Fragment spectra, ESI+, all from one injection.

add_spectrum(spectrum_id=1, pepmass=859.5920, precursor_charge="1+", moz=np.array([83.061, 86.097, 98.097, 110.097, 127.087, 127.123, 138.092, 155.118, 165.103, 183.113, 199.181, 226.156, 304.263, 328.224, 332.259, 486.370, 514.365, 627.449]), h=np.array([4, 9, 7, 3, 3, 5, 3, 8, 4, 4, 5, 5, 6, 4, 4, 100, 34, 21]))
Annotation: By mass alone: 155.118 C8H15N2O+, 127.123 C7H15N2+, 98.097 C6H12N+, 86.097 C5H12N+. Retention time: 629 s.

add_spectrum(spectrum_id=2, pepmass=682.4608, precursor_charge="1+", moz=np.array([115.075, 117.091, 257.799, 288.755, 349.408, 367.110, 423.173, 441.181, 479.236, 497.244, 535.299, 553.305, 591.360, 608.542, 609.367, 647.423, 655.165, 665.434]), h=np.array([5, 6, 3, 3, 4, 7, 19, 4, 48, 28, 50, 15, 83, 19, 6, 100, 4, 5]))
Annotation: Mass differences fit H2O + NH3 to 647.423. By mass alone: 117.091 C6H13O2+, 115.075 C6H11O2+. Retention time: 777 s.

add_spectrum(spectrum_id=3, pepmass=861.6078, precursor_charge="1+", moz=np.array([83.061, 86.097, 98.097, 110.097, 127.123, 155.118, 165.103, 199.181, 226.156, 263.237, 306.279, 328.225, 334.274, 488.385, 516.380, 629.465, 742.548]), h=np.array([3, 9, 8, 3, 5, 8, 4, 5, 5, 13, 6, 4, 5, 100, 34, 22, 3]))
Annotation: By mass alone: 155.118 C8H15N2O+, 98.097 C6H12N+, 86.097 C5H12N+. Retention time: 641 s.

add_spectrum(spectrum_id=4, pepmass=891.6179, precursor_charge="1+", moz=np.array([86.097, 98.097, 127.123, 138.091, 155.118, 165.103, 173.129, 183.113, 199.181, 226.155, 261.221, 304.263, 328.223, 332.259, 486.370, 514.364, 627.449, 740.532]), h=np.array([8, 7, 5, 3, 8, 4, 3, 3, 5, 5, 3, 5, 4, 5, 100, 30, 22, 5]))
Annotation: By mass alone: 155.118 C8H15N2O+, 98.097 C6H12N+, 86.097 C5H12N+. Retention time: 620 s.

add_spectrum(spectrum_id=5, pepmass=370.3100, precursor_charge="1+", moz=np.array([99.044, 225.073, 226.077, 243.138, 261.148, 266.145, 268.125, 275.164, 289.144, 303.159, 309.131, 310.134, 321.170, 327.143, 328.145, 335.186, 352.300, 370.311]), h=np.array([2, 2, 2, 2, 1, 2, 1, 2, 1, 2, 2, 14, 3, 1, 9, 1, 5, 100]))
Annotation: Mass differences fit H2O to 352.300. By mass alone: 99.044 C5H7O2+. Retention time: 572 s.

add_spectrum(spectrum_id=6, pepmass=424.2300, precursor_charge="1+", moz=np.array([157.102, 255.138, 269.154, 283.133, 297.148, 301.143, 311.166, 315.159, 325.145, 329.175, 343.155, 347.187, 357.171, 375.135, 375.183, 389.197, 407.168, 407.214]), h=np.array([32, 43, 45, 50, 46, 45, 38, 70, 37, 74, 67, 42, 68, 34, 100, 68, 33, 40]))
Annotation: By mass alone: 157.102 C12H13+. Retention time: 529 s.

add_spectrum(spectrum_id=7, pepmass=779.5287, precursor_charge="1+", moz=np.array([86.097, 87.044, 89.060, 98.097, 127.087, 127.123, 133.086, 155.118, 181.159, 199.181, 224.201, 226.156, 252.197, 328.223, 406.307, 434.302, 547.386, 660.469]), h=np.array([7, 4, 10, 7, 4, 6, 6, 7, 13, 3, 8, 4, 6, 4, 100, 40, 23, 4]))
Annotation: By mass alone: 155.118 C8H15N2O+, 133.086 C6H13O3+, 127.123 C7H15N2+, 98.097 C6H12N+, 89.060 C4H9O2+, 86.097 C5H12N+. Retention time: 595 s.

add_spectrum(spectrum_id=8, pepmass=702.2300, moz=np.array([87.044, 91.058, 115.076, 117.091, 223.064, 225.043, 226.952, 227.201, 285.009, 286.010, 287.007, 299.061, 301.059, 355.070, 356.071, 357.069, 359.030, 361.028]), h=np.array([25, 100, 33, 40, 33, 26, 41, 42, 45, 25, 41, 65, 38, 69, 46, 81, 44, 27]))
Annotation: By mass alone: 117.091 C6H13O2+, 115.076 C6H11O2+, 87.044 C4H7O2+. Retention time: 765 s.

add_spectrum(spectrum_id=9, pepmass=200.2010, precursor_charge="1+", moz=np.array([83.086, 85.101, 86.060, 88.076, 95.085, 97.101, 100.076, 102.091, 116.107, 130.122, 200.201]), h=np.array([1, 1, 1, 20, 1, 1, 1, 12, 4, 1, 100]), annotation=["C6H11+", "", "", "C4H10NO+", "", "", "C5H10NO+", "C5H12NO+ (C7H14 lost)", "C6H14NO+ (C6H12 lost)", "C7H16NO+ (C5H10 lost)", "C12H26NO+ (precursor)"])
Annotation: Likely Dodecanamide, CCCCCCCCCCCC(N)=O or a close isomer (C12H25NO, [M+H]+). Class: Fatty Acyls. Retention time: 604 s.
Candidates for C12H25NO [M+H]+, with the chance of each: Dodecanamide, CCCCCCCCCCCC(N)=O: 0.82; not listed: 0.18

add_spectrum(spectrum_id=10, pepmass=366.3008, precursor_charge="1+", moz=np.array([81.070, 83.086, 93.070, 95.086, 97.101, 104.071, 107.086, 109.101, 121.101, 123.117, 133.101, 135.117, 147.117, 149.133, 245.227, 263.237, 306.279, 325.257]), h=np.array([74, 37, 20, 61, 16, 14, 19, 45, 17, 15, 13, 16, 13, 19, 13, 89, 16, 100]), annotation=["C6H9+", "C6H11+", "C7H9+", "C7H11+", "C7H13+", "C4H10NO2+", "C8H11+", "C8H13+", "C9H13+", "C9H15+", "C10H13+", "C10H15+", "C11H15+", "C11H17+", "C18H29+", "C18H31O+", "C20H36NO+ (C2H4O2 lost)", ""])
Annotation: Likely formula C22H39NO3 ([M+H]+, ion C22H40NO3+). Class: Carboxylic acids and derivatives. Retention time: 676 s.
Candidates for C22H39NO3 [M+H]+, with the chance of each: CCCCCCCCCCCCCC=CC=CC(=O)NC(C)C(=O)OC (in silico): 0.16; not listed: 0.84

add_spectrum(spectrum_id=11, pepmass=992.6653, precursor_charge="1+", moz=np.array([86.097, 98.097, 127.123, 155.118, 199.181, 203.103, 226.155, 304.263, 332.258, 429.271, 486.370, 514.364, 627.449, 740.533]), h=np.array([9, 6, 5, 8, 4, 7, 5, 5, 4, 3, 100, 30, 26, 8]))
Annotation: By mass alone: 155.118 C8H15N2O+, 98.097 C6H12N+, 86.097 C5H12N+. Retention time: 610 s.

add_spectrum(spectrum_id=12, pepmass=364.2850, precursor_charge="1+", moz=np.array([79.054, 81.070, 85.101, 93.070, 95.086, 104.071, 107.086, 109.101, 117.055, 121.101, 123.117, 135.117, 149.133, 151.097, 233.227, 261.221, 304.263, 323.241]), h=np.array([32, 89, 18, 51, 100, 27, 37, 51, 30, 83, 19, 64, 29, 20, 39, 50, 25, 63]), annotation=["C6H7+", "C6H9+", "C6H13+", "C7H9+", "C7H11+", "C4H10NO2+", "C8H11+", "C8H13+", "C5H9O3+", "C9H13+", "C9H15+", "C10H15+", "C11H17+", "", "C17H29+", "C18H29O+", "C20H34NO+ (C2H4O2 lost)", ""])
Annotation: Likely the lipid FA 20:3 amide of glycine (C22H37NO3, [M+H]+). Retention time: 659 s.

add_spectrum(spectrum_id=13, pepmass=654.5162, precursor_charge="1+", moz=np.array([81.070, 95.085, 97.101, 99.081, 101.097, 107.086, 115.112, 117.091, 133.101, 149.133, 157.122, 173.154, 231.196, 447.344, 654.512]), h=np.array([5, 4, 4, 5, 6, 4, 61, 34, 4, 4, 3, 100, 11, 15, 11]), annotation=["C6H9+", "", "C7H13+", "C6H11O+", "C6H13O+", "C8H11+", "C7H15O+", "C6H13O2+", "", "", "", "C10H21O2+", "C13H27O3+", "", "C34H72NO10+ (precursor)"])
Annotation: Tentative composition C34H72NO10+. Another ion of the same compound would help confirm this. Retention time: 688 s.

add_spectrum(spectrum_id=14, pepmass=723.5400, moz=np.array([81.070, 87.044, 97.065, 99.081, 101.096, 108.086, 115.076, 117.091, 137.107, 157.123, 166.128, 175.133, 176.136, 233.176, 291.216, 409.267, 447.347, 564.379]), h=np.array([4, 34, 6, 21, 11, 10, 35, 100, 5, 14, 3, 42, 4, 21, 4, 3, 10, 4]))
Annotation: By mass alone: 157.123 C9H17O2+, 117.091 C6H13O2+, 115.076 C6H11O2+, 101.096 C6H13O+, 99.081 C6H11O+, 97.065 C6H9O+, 87.044 C4H7O2+. Retention time: 750 s.

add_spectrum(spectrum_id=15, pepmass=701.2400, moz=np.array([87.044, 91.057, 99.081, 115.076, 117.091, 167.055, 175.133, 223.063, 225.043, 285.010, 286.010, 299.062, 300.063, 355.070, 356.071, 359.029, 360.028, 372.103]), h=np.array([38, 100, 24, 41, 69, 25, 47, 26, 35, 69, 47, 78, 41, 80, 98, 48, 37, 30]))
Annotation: Likely siloxane background ion. Retention time: 764 s.

add_spectrum(spectrum_id=16, pepmass=415.3536, precursor_charge="1+", moz=np.array([81.070, 93.070, 95.086, 97.076, 107.085, 109.065, 115.087, 121.102, 130.086, 147.115, 172.097, 312.289, 365.317, 379.334, 380.317, 383.327, 397.341, 398.327]), h=np.array([5, 4, 5, 5, 4, 6, 100, 5, 22, 5, 6, 4, 11, 4, 5, 15, 23, 11]), annotation=["C6H9+", "C7H9+", "C7H11+", "C5H9N2+", "C8H11+", "C7H9O+", "C5H11N2O+", "C9H13+", "C6H12NO2+", "", "C8H14NO3+", "C19H38NO2+", "C22H41N2O2+ (CH6O2 lost)", "", "C23H42NO3+ (H2O + NH3 lost)", "C22H43N2O3+ (CH4O lost)", "", "C23H44NO4+ (NH3 lost)"])
Annotation: Likely formula C23H46N2O4 ([M+H]+, ion C23H47N2O4+). Class: Carboxylic acids and derivatives. Retention time: 593 s.
Candidates for C23H46N2O4 [M+H]+, with the chance of each: 3-hydroxyoctadecanoyl ornithine, CCCCCCCCCCCCCCCC(O)CC(=O)NC(CCCN)C(=O)O: 0.11; not listed: 0.89

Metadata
Source given for the study: environmental samples
Instrument: Q Exactive
Run details: extract: solid-phase extraction (PPL); setting: coral reef, Moorea; material: reef seawater dissolved organic matter (PPL extract)
Dataset: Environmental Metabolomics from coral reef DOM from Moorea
